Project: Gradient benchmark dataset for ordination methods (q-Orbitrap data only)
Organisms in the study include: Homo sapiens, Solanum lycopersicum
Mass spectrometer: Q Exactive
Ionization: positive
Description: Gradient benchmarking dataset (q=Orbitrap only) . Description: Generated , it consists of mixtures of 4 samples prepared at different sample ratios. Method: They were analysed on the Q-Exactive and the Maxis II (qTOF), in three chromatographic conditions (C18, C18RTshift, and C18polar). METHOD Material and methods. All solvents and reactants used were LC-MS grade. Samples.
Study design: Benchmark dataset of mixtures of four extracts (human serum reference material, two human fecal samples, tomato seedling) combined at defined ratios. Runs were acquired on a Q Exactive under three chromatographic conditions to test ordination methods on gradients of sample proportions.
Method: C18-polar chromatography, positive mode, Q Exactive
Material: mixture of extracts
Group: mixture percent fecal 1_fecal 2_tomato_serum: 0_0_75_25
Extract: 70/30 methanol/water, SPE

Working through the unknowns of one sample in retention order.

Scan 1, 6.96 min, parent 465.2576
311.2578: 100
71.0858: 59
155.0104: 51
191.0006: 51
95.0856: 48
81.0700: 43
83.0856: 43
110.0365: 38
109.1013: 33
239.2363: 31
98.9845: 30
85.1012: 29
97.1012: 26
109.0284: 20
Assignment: Low-mass fragments fit 109.1013 C8H13+, 109.0284 C6H5O2+, 97.1012 C7H13+, 95.0856 C7H11+, 85.1012 C6H13+, 83.0856 C6H11+, 81.0700 C6H9+, 71.0858 C5H11+.

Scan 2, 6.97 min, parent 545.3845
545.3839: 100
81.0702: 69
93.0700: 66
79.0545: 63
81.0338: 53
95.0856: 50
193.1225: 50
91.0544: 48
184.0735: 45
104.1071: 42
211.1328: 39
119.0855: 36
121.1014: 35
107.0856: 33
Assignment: Low-mass fragments fit 119.0855 C9H11+, 104.1071 C5H14NO+, 95.0856 C7H11+, 93.0700 C7H9+, 91.0544 C7H7+, 81.0702 C6H9+, 81.0338 C5H5O+, 79.0545 C6H7+. Commonly read as 104.1071 (choline), 91.0544 (benzyl or tropylium), though other structures fit.

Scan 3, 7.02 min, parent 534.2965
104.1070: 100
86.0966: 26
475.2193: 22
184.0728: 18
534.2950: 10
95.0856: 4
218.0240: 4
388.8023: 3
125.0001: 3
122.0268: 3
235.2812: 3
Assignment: Likely the lipid LPC 16:0 (C24H50NO7P, [M+K]+). A better scan would help confirm this. (p = 0.77)

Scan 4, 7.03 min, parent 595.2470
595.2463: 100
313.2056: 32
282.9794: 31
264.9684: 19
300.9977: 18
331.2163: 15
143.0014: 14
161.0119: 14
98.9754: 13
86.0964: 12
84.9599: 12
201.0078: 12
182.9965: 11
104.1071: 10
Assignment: Low-mass fragments fit 104.1071 C5H14NO+, 86.0964 C5H12N+. Commonly read as 104.1071 (choline), though other structures fit.

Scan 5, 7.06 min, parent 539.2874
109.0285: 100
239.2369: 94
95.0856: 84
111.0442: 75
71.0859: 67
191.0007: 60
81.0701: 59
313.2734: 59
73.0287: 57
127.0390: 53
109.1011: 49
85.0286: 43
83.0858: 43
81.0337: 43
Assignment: Best ion formula, uncertain: C25H47O10S+. Another ion of the same compound would help confirm this. (p = 0.79)

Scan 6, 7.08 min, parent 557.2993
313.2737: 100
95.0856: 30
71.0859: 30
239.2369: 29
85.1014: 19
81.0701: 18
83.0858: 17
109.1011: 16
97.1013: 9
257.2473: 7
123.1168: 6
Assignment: Likely the lipid SQMG 16:0 (C25H48O11S, [M+H]+). (p = 0.74)

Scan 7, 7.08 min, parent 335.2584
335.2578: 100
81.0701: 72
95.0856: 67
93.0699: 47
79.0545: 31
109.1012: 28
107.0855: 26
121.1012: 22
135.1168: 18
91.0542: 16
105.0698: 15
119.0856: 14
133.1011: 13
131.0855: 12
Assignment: Fragment formulas: 109.1012 C8H13+, 107.0855 C8H11+, 95.0856 C7H11+, 93.0699 C7H9+, 81.0701 C6H9+, 79.0545 C6H7+. A weak lead: MG 18:3, C21H36O4, [M+H-H2O]+. (p = 0.69)

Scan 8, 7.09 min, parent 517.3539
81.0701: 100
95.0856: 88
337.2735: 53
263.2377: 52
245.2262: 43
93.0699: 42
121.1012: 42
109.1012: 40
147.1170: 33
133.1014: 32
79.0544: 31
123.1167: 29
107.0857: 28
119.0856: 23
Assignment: Best ion formula, uncertain: C31H49O6+. A better scan would help confirm this. (p = 0.70)

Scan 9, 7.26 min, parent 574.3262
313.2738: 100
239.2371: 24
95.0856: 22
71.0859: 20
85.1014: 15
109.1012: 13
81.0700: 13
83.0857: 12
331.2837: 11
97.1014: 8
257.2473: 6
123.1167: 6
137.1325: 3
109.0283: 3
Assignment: Assigned ions: 313.2738 C19H37O3+, 239.2371 C16H31O+. A weak lead: SQMG 16:0, C25H48O11S, [M+NH4]+. (p = 0.59)

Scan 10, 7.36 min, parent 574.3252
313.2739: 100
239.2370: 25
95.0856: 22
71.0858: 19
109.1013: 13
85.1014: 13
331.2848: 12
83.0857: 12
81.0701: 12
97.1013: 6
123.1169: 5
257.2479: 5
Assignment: Fragment formulas: 313.2739 C19H37O3+, 239.2370 C16H31O+, 109.1013 C8H13+, 95.0856 C7H11+, 85.1014 C6H13+, 71.0858 C5H11+. A weak lead: SQMG 16:0, C25H48O11S, [M+NH4]+. (p = 0.59)

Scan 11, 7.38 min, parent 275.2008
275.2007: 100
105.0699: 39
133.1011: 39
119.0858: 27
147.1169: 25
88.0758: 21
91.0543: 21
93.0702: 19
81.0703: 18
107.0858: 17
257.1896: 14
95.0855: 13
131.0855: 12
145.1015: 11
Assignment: Precursor loses H2O to 257.1896. Low-mass fragments fit 147.1169 C11H15+, 133.1011 C10H13+, 119.0858 C9H11+, 107.0858 C8H11+, 105.0699 C8H9+, 93.0702 C7H9+, 91.0543 C7H7+, 81.0703 C6H9+. Commonly read as 91.0543 (benzyl or tropylium), though other structures fit.

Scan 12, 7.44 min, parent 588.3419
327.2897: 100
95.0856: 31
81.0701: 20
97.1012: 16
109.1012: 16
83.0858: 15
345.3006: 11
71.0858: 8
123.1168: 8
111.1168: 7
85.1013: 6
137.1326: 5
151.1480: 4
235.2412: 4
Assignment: Fragment formulas: 327.2897 C20H39O3+, 97.1012 C7H13+, 95.0856 C7H11+, 81.0701 C6H9+. A weak lead: SQMG 17:0, C26H50O11S, [M+NH4]+. (p = 0.82)

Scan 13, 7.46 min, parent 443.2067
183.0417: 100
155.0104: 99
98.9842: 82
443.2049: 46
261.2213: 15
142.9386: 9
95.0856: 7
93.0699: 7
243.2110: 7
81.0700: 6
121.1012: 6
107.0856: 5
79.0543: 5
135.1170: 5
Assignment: Low-mass fragments fit 107.0856 C8H11+, 95.0856 C7H11+, 93.0699 C7H9+, 81.0700 C6H9+.

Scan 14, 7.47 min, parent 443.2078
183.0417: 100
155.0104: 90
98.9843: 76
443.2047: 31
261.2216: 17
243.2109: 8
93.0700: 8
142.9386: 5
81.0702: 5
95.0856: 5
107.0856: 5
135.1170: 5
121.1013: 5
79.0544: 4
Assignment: Low-mass fragments fit 135.1170 C10H15+, 107.0856 C8H11+, 95.0856 C7H11+, 93.0700 C7H9+, 81.0702 C6H9+.

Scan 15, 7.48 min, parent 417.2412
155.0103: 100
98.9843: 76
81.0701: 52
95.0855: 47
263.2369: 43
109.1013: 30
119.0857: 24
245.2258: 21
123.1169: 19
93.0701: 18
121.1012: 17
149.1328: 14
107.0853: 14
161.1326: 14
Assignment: Main product ions: 155.0103 C3H8O5P+, 98.9843 H4O4P+, 81.0701 C6H9+. Best ion formula, uncertain: C21H38O6P+. (p = 0.64).
Possible structures for C21H37O6P [M+H]+ (probability): CPA(18:2(9Z,12Z)/0:0), CCCCCC=CCC=CCCCCCCCC(=O)OCC1COP(=O)(O)O1 0.43; none of these 0.57

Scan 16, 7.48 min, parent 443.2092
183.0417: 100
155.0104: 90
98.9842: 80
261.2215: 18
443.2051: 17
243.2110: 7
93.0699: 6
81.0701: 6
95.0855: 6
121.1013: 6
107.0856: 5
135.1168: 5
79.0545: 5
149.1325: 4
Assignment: Low-mass fragments fit 135.1168 C10H15+, 107.0856 C8H11+, 95.0855 C7H11+, 93.0699 C7H9+, 81.0701 C6H9+.

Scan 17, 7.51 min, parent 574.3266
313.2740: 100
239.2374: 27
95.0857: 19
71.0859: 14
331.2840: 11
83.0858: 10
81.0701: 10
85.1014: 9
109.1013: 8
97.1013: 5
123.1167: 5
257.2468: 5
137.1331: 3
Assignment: Main product ions: 331.2840 C19H39O4+, 313.2740 C19H37O3+, 239.2374 C16H31O+, 95.0857 C7H11+, 83.0858 C6H11+, 71.0859 C5H11+. A weak lead: SQMG 16:0, C25H48O11S, [M+NH4]+. (p = 0.59)

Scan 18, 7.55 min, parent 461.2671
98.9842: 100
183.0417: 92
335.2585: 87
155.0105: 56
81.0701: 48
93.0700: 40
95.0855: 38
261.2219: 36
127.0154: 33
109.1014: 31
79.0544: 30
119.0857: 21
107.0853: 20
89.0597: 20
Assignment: Main product ions: 335.2585 C21H35O3+, 183.0417 C5H12O5P+, 155.0105 C3H8O5P+, 98.9842 H4O4P+, 93.0700 C7H9+, 81.0701 C6H9+. Tentatively CCC=CCC=CCC=CCCCCCCCC(=O)OCC(O)COP(=O)(O)OCC or a related isomer (C23H41O7P, [M+H]+). Likely class: Glycerophospholipids. (p = 0.52).
Possible structures for C23H41O7P [M+H]+ (probability): CCC=CCC=CCC=CCCCCCCCC(=O)OCC(O)COP(=O)(O)OCC 0.25; CCC=CCC=CCC=CCCCCCCCC(=O)OC(CO)COP(=O)(O)OCC (in silico) 0.04; none of these 0.71

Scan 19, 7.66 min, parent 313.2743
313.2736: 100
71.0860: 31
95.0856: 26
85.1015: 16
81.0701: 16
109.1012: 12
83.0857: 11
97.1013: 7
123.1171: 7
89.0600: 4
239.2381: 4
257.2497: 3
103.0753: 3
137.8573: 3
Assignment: Main product ions: 95.0856 C7H11+, 85.1015 C6H13+, 71.0860 C5H11+. Likely the lipid MG 16:0 (C19H38O4, [M+H-H2O]+). (p = 0.89)

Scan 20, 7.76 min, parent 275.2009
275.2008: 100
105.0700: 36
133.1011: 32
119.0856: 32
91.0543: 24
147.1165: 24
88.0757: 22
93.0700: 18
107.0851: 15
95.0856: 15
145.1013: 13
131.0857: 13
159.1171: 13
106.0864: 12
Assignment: Low-mass fragments fit 147.1165 C11H15+, 133.1011 C10H13+, 119.0856 C9H11+, 107.0851 C8H11+, 105.0700 C8H9+, 95.0856 C7H11+, 93.0700 C7H9+, 91.0543 C7H7+. Commonly read as 91.0543 (benzyl or tropylium), though other structures fit.

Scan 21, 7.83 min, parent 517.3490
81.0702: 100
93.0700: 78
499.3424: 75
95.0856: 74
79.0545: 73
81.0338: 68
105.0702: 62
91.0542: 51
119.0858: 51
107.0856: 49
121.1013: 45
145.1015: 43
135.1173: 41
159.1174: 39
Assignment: Low-mass fragments fit 119.0858 C9H11+, 105.0702 C8H9+, 95.0856 C7H11+, 93.0700 C7H9+, 91.0542 C7H7+, 81.0702 C6H9+, 81.0338 C5H5O+, 79.0545 C6H7+. Commonly read as 91.0542 (benzyl or tropylium), though other structures fit.

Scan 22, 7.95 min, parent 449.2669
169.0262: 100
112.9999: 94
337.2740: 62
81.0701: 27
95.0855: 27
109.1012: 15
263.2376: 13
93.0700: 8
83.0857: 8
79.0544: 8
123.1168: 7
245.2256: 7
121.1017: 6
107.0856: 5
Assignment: Fragment formulas: 337.2740 C21H37O3+, 169.0262 C4H10O5P+, 112.9999 CH6O4P+. Tentatively CCCCCC=CCC=CCCCCCCCC(=O)OCC(O)COP(=O)(O)OC or a related isomer (C22H41O7P, [M+H]+). Likely class: Glycerophospholipids. (p = 0.52).
Possible structures for C22H41O7P [M+H]+ (probability): CCCCCC=CCC=CCCCCCCCC(=O)OCC(O)COP(=O)(O)OC 0.26; CCCCCC=CCC=CCCCCCCCC(=O)OC(CO)COP(=O)(O)OC (in silico) 0.05; none of these 0.69

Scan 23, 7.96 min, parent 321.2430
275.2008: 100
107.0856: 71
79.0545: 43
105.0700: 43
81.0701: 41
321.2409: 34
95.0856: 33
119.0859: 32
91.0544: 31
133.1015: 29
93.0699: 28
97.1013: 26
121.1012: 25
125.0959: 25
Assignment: Fragment formulas: 275.2008 C18H27O2+, 107.0856 C8H11+. A weak lead: FA 18:4;O ethyl ester, C20H32O3, [M+H]+. (p = 0.61)

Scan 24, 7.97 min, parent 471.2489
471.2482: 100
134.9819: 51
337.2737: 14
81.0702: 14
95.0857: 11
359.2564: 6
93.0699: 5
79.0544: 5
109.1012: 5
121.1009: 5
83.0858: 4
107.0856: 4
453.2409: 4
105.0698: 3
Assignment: Fragment formulas: 337.2737 C21H37O3+, 134.9819 CH5NaO4P+, 81.0702 C6H9+. Tentatively CCCCCC=CCC=CCCCCCCCC(=O)OCC(O)COP(=O)(O)OC or a related isomer (C22H41O7P, [M+Na]+). Likely class: Glycerophospholipids. (p = 0.52).
Possible structures for C22H41O7P [M+Na]+ (probability): CCCCCC=CCC=CCCCCCCCC(=O)OCC(O)COP(=O)(O)OC 0.34; CCCCCC=CCC=CCCCCCCCC(=O)OC(CO)COP(=O)(O)OC (in silico) 0.06; none of these 0.60

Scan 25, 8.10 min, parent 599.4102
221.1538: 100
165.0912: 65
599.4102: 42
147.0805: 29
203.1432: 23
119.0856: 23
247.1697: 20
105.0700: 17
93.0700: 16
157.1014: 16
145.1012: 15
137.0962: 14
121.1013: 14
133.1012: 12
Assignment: Peaks explained: 221.1538 C14H21O2+, 165.0912 C10H13O2+, 147.0805 C10H11O+. Best ion formula, uncertain: C40H55O4+. (p = 0.81)

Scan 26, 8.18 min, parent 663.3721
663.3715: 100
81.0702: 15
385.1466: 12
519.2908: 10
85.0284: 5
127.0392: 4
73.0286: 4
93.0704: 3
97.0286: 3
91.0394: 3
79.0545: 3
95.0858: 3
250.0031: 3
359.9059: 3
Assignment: C34H56NaO11+; most likely C34H56O11 as [M+Na]+. No structure assigned. Another ion of the same compound would help confirm this. (p = 0.80)

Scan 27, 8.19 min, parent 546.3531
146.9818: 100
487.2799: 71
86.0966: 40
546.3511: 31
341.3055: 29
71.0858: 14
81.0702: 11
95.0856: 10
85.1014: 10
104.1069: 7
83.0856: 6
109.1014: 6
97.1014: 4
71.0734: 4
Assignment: Assigned ions: 487.2799 C23H45NaO7P+, 146.9818 C2H5NaO4P+, 86.0966 C5H12N+. C26H54NNaO7P+; most likely C26H54NO7P as [M+Na]+. No structure assigned. Likely class: Glycerophospholipids. (p = 0.98)

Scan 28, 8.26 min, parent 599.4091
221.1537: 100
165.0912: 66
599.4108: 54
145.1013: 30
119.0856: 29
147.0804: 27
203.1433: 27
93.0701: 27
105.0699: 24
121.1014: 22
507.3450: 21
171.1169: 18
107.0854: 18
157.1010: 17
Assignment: Main product ions: 221.1537 C14H21O2+, 165.0912 C10H13O2+, 145.1013 C11H13+. Best ion formula, uncertain: C40H55O4+. (p = 0.81)

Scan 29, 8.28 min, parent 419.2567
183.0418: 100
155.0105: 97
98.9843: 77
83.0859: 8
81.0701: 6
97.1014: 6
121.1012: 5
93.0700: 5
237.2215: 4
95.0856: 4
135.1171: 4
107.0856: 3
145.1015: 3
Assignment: Formula candidates: C21H40O6P+ (100% of fragment height). Low-mass fragments fit 97.1014 C7H13+, 83.0859 C6H11+, 81.0701 C6H9+.
